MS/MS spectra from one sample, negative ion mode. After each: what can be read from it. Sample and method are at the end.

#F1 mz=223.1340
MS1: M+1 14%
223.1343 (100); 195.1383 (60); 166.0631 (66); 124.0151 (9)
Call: Losses from the precursor: CO to 195.1383. Composition C13H19O3-; not identified further. A better scan would help confirm this. It comes off at 333 s. CE 30.

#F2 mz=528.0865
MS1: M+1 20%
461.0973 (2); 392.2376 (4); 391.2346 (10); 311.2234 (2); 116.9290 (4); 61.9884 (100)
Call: Tentative formulas, best first: C16H23N3O15P- (45% of fragment height). It comes off at 341 s. CE 30.

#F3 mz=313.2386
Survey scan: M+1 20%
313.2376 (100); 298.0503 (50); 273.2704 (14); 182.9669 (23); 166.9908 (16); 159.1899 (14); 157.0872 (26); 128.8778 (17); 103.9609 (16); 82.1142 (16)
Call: Composition C18H33O4-; not identified further. A better scan would help confirm this. Some main peaks are unassigned, so the spectrum may be mixed. It comes off at 342 s. CE 30.

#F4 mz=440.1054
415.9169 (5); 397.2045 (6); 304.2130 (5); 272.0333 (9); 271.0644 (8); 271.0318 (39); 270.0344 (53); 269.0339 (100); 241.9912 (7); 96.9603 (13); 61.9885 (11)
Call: Tentative formulas, best first: C19H23ClN3O5S- (85% of fragment height). It comes off at 348 s. CE 30.

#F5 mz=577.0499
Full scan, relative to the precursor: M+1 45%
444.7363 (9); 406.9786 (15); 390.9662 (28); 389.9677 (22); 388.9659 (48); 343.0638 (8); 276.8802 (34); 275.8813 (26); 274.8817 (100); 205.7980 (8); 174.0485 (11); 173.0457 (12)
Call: Reads as inorganic or metal-containing ion. Estimated probability 0.80. It comes off at 349 s. CE 30.

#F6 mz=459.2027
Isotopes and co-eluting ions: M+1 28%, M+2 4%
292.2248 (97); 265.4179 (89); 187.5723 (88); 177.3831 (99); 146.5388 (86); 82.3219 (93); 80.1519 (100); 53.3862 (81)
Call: Ion formula probably C25H31O8-. A better scan would help confirm this. Some main peaks are unassigned, so the spectrum may be mixed. It comes off at 350 s. CE 30.

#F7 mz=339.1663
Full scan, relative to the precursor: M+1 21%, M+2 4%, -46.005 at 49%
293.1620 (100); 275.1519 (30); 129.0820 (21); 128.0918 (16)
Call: Ion formula probably C14H27O9-. Estimated probability 0.54. It comes off at 362 s. CE 30.

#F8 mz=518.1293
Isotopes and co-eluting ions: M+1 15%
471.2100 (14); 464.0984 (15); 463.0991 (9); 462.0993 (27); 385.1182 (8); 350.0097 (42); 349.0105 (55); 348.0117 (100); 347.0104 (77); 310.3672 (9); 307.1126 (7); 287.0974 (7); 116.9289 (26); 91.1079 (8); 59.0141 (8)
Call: Losses from the precursor: 3 H2O to 464.0984. It comes off at 363 s. CE 30.

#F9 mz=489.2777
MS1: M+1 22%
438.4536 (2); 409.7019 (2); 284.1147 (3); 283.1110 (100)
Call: Ion C28H42O5P-, likely [M-H]- of C28H43O5P; structure open. A better scan would help confirm this. Estimated probability 0.72. It comes off at 385 s. CE 30.

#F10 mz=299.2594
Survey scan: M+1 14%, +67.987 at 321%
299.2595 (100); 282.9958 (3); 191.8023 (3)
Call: Composition C18H35O3-; not identified further. A better scan would help confirm this. It comes off at 398 s. CE 30.

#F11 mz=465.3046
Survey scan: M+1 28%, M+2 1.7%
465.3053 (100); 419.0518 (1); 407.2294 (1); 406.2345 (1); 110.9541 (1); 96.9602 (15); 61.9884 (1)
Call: [M-H]- of C27H46O4S; best candidate, uncertain: cholesterol sulfate, CC(C)CCCC(C)C1CCC2C3CC=C4CC(OS(=O)(=O)O)CCC4(C)C3CCC12C. Likely class: Steroids and steroid derivatives. Estimated probability 0.52. It comes off at 403 s. CE 30.
Possible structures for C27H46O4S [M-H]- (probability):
cholesterol sulfate, CC(C)CCCC(C)C1CCC2C3CC=C4CC(OS(=O)(=O)O)CCC4(C)C3CCC12C (52%)
CC(CCC(C)(C)C)C1CCC2C3CC=C4CC(OS(=O)(=O)O)CCC4(C)C3CCC12C (7%)
CC(C)CCCC(C)C1CC2C3CC=C4CC(OS(=O)(=O)O)CCC4(C)C3CCC2(C)C1 (6%)
CC(C)CCCC(C)C1CCC2C3CC=C4CCCC(OS(=O)(=O)O)C4(C)C3CCC12C (4%)
none of these (31%)

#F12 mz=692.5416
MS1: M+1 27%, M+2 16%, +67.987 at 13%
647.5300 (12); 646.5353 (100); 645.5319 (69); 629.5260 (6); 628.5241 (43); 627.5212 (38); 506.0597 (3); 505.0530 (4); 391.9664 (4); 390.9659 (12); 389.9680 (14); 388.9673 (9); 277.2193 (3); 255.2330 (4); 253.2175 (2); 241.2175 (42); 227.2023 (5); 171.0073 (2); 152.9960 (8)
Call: Reads as inorganic or metal-containing ion. Estimated probability 0.80. It comes off at 404 s. CE 30.

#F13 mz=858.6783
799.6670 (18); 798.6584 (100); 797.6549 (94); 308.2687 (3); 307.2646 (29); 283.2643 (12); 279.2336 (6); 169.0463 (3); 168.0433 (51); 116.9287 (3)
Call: Losses from the precursor: C2H4O2 to 798.6584. Ion C48H94N2O8P-, likely [M+HCOO]- of C47H93N2O6P; structure open. Likely class: Sphingolipids. The selected precursor is its M+1 isotope peak. Estimated probability 0.81. It comes off at 414 s. CE 30.

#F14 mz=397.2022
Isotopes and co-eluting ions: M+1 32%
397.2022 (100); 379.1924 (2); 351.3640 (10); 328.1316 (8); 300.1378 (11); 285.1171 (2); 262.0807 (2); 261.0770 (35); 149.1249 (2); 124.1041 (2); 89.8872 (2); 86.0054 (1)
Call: Ion C24H29O5-, likely [M-H]- of C24H30O5; structure open. Estimated probability 0.90. It comes off at 420 s. CE 30.

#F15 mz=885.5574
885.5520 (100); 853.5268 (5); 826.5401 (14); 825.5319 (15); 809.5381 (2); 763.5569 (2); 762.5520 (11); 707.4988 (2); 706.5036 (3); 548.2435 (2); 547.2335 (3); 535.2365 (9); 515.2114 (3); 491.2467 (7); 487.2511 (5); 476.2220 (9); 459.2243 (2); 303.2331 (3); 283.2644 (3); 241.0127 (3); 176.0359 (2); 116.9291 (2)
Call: Ion C55H73N4O6-, likely [M-H]- of C55H74N4O6; structure open. Likely class: Tetrapyrroles and derivatives. Estimated probability 0.80. The spectrum may be mixed. It comes off at 424 s. CE 30.
Possible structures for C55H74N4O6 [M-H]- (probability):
Bacteriochlorophyll B, CC=C1c2cc3[nH]c4c(c3C)C(=O)C(C(=O)OC)c4c3nc(cc4[nH]c(cc(n2)C1C)c(C(C)=O)c4C)C(C)C3CCC(=O)OCC=C(C)CCCC(C)CCCC(C)CCCC(C)C (18%)
none of these (82%)

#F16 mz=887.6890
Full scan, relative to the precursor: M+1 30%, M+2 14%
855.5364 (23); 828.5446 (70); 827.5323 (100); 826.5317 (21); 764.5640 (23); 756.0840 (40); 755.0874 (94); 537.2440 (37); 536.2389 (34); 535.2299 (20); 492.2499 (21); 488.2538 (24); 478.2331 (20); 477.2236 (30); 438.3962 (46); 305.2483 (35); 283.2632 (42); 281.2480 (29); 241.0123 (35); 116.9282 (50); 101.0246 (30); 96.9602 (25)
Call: Not annotated. It comes off at 426 s. CE 30.

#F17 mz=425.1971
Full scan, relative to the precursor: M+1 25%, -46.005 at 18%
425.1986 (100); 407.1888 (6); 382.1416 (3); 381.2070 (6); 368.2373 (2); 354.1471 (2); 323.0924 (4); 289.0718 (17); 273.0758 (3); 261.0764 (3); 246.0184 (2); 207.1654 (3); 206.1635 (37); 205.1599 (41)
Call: Losses from the precursor: CO2 to 381.2070. Ion formula probably C25H29O6-. Estimated probability 0.61. It comes off at 427 s. CE 30.

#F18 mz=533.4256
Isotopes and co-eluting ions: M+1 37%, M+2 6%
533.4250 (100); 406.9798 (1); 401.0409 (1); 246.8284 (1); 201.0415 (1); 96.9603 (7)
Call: Tentative formulas, best first: C30H61O5S- (42% of fragment height). It comes off at 428 s. CE 30.

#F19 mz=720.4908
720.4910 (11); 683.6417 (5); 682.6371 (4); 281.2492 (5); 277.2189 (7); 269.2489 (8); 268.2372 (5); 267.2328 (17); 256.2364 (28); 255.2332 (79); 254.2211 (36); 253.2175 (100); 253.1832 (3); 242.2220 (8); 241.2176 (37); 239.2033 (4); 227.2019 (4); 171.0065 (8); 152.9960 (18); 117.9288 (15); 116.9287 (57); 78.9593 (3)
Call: Ion formula probably C38H72O10P-. The spectrum may be mixed. It comes off at 433 s. CE 30.

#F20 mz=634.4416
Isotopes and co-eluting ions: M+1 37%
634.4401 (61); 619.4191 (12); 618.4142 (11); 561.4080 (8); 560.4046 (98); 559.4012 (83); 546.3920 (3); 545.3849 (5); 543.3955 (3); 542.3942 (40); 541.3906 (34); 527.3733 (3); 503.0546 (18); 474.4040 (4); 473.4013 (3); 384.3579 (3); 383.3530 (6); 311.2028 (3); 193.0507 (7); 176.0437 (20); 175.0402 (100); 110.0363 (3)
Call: Composition C37H61O8-; not identified further. Likely class: Cinnamic acids and derivatives. The selected precursor is its M+1 isotope peak. Estimated probability 0.98. It comes off at 441 s. CE 30.

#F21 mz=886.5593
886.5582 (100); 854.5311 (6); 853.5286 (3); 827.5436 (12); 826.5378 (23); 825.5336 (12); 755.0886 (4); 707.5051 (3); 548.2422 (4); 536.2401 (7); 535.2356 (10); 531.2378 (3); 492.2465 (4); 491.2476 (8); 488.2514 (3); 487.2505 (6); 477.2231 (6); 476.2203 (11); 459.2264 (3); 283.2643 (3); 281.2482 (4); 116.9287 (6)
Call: Losses from the precursor: C2H4O2 to 826.5378. Ion formula probably C55H73N4O6-. Likely class: Tetrapyrroles and derivatives. The selected precursor is its M+1 isotope peak. Estimated probability 0.79. The spectrum may be mixed. It comes off at 442 s. CE 30.

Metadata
Mass spectrometer: Thermo Orbitrap Exploris 120
Study design: Psychrophilic and thermophilic bacterial isolates from raw cow milk were re-inoculated into sterilized milk to profile their metabolites. The study asks how the two groups differ in metabolic signatures relevant to milk spoilage and safety. Each isolate has one run per ion mode.
Method: negative ion mode
Material: sterilized milk culture
Group: thermophile
Strain: isolate ER1
Treatment: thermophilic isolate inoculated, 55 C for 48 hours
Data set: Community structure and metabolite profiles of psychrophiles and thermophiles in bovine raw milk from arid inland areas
